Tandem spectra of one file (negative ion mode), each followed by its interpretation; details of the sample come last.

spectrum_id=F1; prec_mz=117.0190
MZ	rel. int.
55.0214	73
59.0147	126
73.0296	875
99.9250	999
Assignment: Tentatively Succinic acid, O=C(O)CCC(=O)O (C4H6O4, [M-H]-). Retention time: 6.2 min. CE 30.
Fragment ions: 59.0147 C2H3O2- loss of C2H2O2; 73.0296 C3H5O2- loss of CO2
Possible structures for C4H6O4 [M-H]- (probability): Succinic acid, O=C(O)CCC(=O)O, p=0.62; none of these, p=0.38

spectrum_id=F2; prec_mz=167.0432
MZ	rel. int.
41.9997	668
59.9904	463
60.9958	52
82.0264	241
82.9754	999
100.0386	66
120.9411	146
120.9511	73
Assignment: Ion formula C5H8N2NaO3-; adduct and structure open. This ion alone may not settle the call. Retention time: 6.2 min. CE 30.

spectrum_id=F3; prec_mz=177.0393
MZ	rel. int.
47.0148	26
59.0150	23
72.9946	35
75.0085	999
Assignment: C6H9O6-; most likely C6H10O6 as [M-H]-. No structure assigned. A better scan would help confirm this. Retention time: 6.2 min. CE 30.
Fragment ions: 75.0085 C2H3O3-
Possible structures for C6H10O6 [M-H]- (probability): Glucono-1,5-lactone, O=C1OC(CO)C(O)C(O)C1O, p=0.42; none of these, p=0.58

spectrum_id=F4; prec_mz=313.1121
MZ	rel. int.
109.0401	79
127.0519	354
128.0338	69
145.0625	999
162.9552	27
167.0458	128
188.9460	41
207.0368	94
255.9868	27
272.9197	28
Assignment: Tentative composition C12H17N4O6-. Retention time: 6.2 min. CE 30.
Fragment ions: 109.0401 C5H5N2O-; 127.0519 C5H7N2O2-; 145.0625 C5H9N2O3-; 167.0458 C7H7N2O3-; 207.0368 C4H7N4O6-

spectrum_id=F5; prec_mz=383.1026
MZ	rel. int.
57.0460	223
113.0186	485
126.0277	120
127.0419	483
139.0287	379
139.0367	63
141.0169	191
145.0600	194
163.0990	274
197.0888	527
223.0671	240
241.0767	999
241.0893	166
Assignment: Tentative formulas, best first: C15H19N4O6S-, score 0.67. Top candidate: [M-H]- of C15H20N4O6S. If C15H19N4O6S-: main product ions: 241.0893 C12H17O3S-, 197.0888 C4H13N4O5-, 163.0990 C8H11N4-, 139.0367 C2H7N2O5-, 113.0186 C4H5N2S-, 57.0460 C2H5N2-. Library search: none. Retention time: 6.2 min. CE 30.

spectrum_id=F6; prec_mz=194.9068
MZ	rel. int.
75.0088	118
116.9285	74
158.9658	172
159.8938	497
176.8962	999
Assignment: Likely inorganic or metal-containing ion. The spectrum may be mixed. Retention time: 6.2 min. CE 30.

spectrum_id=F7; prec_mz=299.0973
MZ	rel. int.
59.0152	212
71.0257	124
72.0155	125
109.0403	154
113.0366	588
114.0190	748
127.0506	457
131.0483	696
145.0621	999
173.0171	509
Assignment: Tentative composition C10H19O10-. This ion alone may not settle the call. Some main peaks are unassigned, so the spectrum may be mixed. Retention time: 6.2 min. CE 30.

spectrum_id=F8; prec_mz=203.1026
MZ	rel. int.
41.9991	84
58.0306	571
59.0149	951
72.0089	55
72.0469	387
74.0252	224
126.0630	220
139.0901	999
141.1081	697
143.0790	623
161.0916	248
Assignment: Tentative composition C8H15N2O4-. A better scan would help confirm this. Some main peaks are unassigned, so the spectrum may be mixed. Retention time: 6.2 min. CE 30.

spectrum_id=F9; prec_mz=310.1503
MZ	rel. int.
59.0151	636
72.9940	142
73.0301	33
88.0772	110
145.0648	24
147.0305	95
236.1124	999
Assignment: Low-mass fragments fit 88.0772 C4H10NO-, 72.9940 C2HO3-. No formula scored well. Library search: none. Retention time: 6.2 min. CE 30.

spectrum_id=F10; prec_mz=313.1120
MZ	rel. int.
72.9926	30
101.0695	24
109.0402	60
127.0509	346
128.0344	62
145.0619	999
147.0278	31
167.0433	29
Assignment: Tentative composition C12H17N4O6-. Retention time: 6.2 min. CE 30.
Fragment ions: 109.0402 C5H5N2O-; 127.0509 C5H7N2O2-; 128.0344 C5H6NO3-; 145.0619 C5H9N2O3-

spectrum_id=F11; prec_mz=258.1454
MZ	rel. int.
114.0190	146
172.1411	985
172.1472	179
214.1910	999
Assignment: Tentative composition C11H20N3O4-. A better scan would help confirm this. Some main peaks are unassigned, so the spectrum may be mixed. The spectrum may be mixed. Retention time: 6.2 min. CE 30.

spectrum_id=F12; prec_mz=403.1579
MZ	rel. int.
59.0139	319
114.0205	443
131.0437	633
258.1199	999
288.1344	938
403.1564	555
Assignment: Tentative composition C14H23N6O8-. Retention time: 6.2 min. CE 30.
Fragment ions: 59.0139 C2H3O2-; 114.0205 C4H4NO3-; 403.1564 C14H23N6O8- precursor
Possible structures for C14H24N6O8 [M-H]- (probability): CC(NC(=O)CNC(=O)C(N)CO)C(=O)NCC(=O)NC(CC(N)=O)C(=O)O (in silico), p=0.10; none of these, p=0.90

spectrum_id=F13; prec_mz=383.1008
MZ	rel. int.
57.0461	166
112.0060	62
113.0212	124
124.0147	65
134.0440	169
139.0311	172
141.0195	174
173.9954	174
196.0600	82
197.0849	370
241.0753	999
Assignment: Tentative composition C14H16N5O8-. What was isolated is the M+1 isotope of that ion. Retention time: 6.3 min. CE 30.

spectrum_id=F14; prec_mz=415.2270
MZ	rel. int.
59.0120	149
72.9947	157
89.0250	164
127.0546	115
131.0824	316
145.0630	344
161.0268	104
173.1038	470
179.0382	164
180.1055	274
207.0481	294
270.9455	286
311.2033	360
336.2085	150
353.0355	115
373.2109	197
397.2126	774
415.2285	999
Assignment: Tentative composition C17H31N6O6-. A better scan would help confirm this. Retention time: 6.3 min. CE 30.
Fragment ions: 89.0250 C3H5O3-; 127.0546 C10H7-; 131.0824 C5H11N2O2-; 173.1038 C6H13N4O2-; 311.2033 C10H27N6O5-; 373.2109 C16H29N4O6- loss of CH2N2; 415.2285 C17H31N6O6- precursor

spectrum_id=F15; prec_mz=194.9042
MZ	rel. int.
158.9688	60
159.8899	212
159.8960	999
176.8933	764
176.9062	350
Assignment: Likely inorganic or metal-containing ion. A better scan would help confirm this. The spectrum may be mixed. Retention time: 6.3 min. CE 30.

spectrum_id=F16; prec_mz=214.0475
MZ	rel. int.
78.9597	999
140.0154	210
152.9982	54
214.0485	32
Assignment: [M-H]- of C5H14NO6P, probably glycerol-3-phosphoethanolamine, NCCOP(=O)(O)OCC(O)CO. Retention time: 6.4 min. CE 30.
Fragment ions: 78.9597 O3P- metaphosphate; 214.0485 C5H13NO6P- precursor
Possible structures for C5H14NO6P [M-H]- (probability): glycerol-3-phosphoethanolamine, NCCOP(=O)(O)OCC(O)CO, p=0.77; NCCOP(=O)(O)OC(CO)CO (in silico), p=0.03; none of these, p=0.20

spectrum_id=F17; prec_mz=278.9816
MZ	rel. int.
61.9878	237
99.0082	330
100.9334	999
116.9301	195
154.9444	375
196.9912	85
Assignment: Likely inorganic or metal-containing ion. Retention time: 6.4 min. CE 30.

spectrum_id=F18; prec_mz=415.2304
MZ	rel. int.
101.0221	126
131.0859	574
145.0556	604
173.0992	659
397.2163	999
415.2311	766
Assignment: Ion formula C17H31N6O6-; adduct and structure open. A better scan would help confirm this. The spectrum may be mixed. Retention time: 6.4 min. CE 30.

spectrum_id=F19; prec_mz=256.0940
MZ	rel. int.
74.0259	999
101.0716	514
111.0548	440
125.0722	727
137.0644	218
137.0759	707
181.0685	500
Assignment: Tentative composition C8H19NO6P-. A better scan would help confirm this. Some main peaks are unassigned, so the spectrum may be mixed. Retention time: 6.5 min. CE 30.

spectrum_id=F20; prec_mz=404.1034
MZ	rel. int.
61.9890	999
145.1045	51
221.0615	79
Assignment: Tentative formulas, best first: C16H22NO9S-, score 0.19. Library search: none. Retention time: 6.6 min. CE 30.

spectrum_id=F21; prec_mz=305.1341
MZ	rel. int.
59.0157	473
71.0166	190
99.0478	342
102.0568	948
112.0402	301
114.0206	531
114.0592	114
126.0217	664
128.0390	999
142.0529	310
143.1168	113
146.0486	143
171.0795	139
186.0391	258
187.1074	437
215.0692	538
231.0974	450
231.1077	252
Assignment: Tentative composition C12H21N2O7-. This ion alone may not settle the call. Retention time: 6.7 min. CE 30.
Fragment ions: 102.0568 C4H8NO2-; 112.0402 C5H6NO2-; 114.0206 C4H4NO3-; 142.0529 C9H6N2-•; 146.0486 C8H6N2O-•; 187.1074 C8H15N2O3-; 231.0974 C9H15N2O5- loss of C3H6O2

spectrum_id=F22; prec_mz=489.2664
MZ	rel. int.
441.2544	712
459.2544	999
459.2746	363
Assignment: Tentative composition C20H37N6O8-. A better scan would help confirm this. Retention time: 6.7 min. CE 30.

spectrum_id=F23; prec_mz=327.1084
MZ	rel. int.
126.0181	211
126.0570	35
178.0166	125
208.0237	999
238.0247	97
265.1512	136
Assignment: Tentative formulas, best first: C16H15N4O4-, score 0.23. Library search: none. Retention time: 6.7 min. CE 30.

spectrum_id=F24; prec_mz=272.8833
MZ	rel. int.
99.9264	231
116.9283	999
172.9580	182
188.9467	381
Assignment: Likely inorganic or metal-containing ion. A better scan would help confirm this. Retention time: 6.7 min. CE 30.

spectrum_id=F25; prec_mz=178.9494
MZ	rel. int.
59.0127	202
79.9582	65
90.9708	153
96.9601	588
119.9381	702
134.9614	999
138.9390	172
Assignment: Likely inorganic or metal-containing ion. Retention time: 6.8 min. CE 30.

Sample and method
Organism listed for the study: Galaxea fascicularis, Clavularia inflata
Instrument: ABI Sciex 6600 TripleTOF
Method: HILIC, negative mode
Material: whole coral holobiont
Treatment: heat stress (33 °C)
Time: 72 h
This injection: chromatography: HILIC; ACQUITY UPLC BEH Amide (100 x 2.1mm,1.7um)
Data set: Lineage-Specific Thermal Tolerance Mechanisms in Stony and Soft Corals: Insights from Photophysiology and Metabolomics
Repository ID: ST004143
